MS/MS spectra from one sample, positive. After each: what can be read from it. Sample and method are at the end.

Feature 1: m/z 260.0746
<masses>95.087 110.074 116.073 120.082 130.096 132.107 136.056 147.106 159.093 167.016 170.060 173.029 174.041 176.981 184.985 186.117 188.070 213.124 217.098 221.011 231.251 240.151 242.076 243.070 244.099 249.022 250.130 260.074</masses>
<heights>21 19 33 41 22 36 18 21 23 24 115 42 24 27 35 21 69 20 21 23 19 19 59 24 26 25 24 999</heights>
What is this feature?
Ion formula probably C14H14NO2S+. A better scan would help confirm this. RT 2.5 min.

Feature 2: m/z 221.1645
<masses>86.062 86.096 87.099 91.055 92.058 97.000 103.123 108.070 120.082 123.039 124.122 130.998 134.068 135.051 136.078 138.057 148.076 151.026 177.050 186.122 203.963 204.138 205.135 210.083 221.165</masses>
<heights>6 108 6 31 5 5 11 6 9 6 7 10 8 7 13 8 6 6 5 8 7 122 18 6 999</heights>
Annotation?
Ion C13H21N2O+, likely [M+H]+ of C13H20N2O; structure open. Likely class: Benzene and substituted derivatives. A better scan would help confirm this. (p = 0.92). RT 2.5 min.
Peaks:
- 86.096 C5H12N+ (loss of C8H9NO)
- 91.055 C7H7+ (loss of C6H14N2O)
- 103.123 C5H15N2+ (loss of C8H6O)
- 148.076 C9H10NO+ (loss of C4H11N)
- 204.138 C13H18NO+ (loss of NH3)
- 221.165 C13H21N2O+ precursor
Structure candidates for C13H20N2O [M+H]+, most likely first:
- N-(5-aminopentyl)-2-phenylacetamide, NCCCCCNC(=O)Cc1ccccc1 (in silico): 0.20
- none of these: 0.80

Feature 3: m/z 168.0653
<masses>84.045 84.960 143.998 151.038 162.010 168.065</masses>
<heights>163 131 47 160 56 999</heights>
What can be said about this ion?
Ion formula probably C8H10NO3+. RT 2.6 min.

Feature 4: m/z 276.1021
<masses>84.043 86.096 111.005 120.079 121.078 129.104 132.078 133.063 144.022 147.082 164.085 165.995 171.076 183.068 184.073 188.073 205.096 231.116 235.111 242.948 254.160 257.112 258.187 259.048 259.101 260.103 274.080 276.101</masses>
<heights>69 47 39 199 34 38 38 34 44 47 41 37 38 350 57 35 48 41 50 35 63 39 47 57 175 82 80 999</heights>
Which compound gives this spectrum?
Low-mass fragments fit 171.076 C7H11N2O3+, 86.096 C5H12N+. RT 2.6 min.

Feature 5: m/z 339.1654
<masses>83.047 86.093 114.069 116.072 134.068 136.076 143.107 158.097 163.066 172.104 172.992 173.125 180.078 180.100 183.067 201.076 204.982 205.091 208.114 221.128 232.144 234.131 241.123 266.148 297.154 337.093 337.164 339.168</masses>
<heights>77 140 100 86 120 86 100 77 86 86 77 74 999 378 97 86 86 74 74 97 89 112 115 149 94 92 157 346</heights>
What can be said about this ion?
Low-mass fragments fit 136.076 C8H10NO+. RT 2.6 min.

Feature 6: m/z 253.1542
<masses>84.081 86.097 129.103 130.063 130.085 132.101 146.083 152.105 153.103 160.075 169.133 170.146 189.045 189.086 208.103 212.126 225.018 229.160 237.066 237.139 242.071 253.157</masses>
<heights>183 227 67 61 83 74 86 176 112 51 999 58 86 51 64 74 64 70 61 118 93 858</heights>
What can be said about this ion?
Low-mass fragments fit 169.133 C9H17N2O+, 86.097 C5H12N+. Often a marker: 86.097 (leucine or isoleucine immonium); isomers are possible. Formula candidates: C13H21N2O3+, score 0.10. RT 2.7 min.

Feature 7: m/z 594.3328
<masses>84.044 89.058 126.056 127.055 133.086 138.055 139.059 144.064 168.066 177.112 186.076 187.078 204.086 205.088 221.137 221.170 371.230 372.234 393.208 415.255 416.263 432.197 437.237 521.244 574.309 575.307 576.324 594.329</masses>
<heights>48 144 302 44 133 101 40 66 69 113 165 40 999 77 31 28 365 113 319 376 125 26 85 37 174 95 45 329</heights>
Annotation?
Ion formula C24H52NO15+; adduct and structure open. Likely class: Organooxygen compounds. A better scan would help confirm this. (p = 0.96). RT 2.7 min.
Peaks:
- 127.055 C10H7+
- 133.086 C6H13O3+
- 177.112 C8H17O4+
- 186.076 C8H12NO4+
- 204.086 C8H14NO5+
- 415.255 C21H37NO7+•
- 416.263 C21H38NO7+ (loss of C3H14O8)
- 594.329 C24H52NO15+ precursor

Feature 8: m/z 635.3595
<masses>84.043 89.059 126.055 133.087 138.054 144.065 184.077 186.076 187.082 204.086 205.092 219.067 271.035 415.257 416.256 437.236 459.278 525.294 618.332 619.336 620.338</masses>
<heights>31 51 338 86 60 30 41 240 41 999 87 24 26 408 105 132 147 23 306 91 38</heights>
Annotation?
Neutral losses: NH3 to 618.332. Low-mass fragments fit 89.059 C4H9O2+. RT 2.8 min.

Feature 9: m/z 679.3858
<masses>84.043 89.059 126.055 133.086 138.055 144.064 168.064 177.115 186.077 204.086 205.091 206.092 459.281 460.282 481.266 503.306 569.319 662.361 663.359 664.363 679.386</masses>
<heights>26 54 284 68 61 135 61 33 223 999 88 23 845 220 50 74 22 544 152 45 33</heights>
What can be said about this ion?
Low-mass fragments fit 138.055 C7H8NO2+, 133.086 C6H13O3+. RT 2.9 min.

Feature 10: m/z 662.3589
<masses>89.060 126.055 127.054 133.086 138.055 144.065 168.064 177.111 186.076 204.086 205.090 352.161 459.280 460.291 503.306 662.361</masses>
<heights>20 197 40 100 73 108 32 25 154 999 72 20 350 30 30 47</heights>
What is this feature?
Low-mass fragments fit 144.065 C6H10NO3+, 138.055 C7H8NO2+, 133.086 C6H13O3+, 126.055 C6H8NO2+. RT 2.9 min.

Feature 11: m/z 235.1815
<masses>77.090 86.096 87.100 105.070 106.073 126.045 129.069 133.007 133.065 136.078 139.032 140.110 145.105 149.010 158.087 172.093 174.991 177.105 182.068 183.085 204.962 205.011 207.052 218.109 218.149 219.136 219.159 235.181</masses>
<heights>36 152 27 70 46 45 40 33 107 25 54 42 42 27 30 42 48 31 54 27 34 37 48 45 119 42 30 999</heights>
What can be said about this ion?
Low-mass fragments fit 105.070 C8H9+, 86.096 C5H12N+. Often a marker: 86.096 (leucine or isoleucine immonium); isomers are possible. RT 2.9 min.

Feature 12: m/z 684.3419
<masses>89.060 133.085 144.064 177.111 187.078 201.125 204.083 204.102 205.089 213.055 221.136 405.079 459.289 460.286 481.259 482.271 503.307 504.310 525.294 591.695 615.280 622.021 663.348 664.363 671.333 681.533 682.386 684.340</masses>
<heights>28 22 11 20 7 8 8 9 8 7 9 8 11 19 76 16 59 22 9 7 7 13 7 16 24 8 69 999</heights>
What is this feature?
Low-mass fragments fit 133.085 C6H13O3+, 89.060 C4H9O2+. Often a marker: 133.085 (polyethylene glycol unit), 89.060 (polyethylene glycol unit); isomers are possible. RT 2.9 min.

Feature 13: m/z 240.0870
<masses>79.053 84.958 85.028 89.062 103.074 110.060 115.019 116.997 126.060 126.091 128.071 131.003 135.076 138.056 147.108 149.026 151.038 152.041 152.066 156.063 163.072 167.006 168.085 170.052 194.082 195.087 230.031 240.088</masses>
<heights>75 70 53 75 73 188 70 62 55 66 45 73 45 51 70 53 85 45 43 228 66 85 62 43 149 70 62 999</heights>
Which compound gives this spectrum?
Neutral losses: CH2O2 to 194.082. Low-mass fragments fit 151.038 C8H7O3+, 126.091 C7H12NO+, 110.060 C6H8NO+, 85.028 C4H5O2+. RT 2.9 min.

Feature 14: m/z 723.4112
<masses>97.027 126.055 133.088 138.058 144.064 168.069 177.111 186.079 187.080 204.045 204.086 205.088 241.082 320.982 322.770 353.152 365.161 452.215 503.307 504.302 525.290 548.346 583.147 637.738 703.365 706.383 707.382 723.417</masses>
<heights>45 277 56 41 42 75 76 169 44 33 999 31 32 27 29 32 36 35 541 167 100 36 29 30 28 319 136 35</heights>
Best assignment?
Neutral losses: NH3 to 706.383. Low-mass fragments fit 126.055 C6H8NO2+. RT 3.0 min.

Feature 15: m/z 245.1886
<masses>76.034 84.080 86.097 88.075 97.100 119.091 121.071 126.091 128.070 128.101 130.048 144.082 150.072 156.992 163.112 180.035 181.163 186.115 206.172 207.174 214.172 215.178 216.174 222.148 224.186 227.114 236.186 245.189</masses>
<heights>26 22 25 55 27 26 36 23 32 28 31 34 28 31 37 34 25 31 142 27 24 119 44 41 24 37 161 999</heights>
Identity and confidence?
Neutral losses: CH2O to 215.178, C3H9N to 186.115. RT 3.1 min.

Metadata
Organism: Homo sapiens
MS platform: maXis
Study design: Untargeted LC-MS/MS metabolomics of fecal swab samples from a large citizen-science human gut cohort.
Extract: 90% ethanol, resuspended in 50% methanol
Clinical group: unhealthy (not otherwise specified)
Material: feces
Dataset: AmericanGut3K dataset
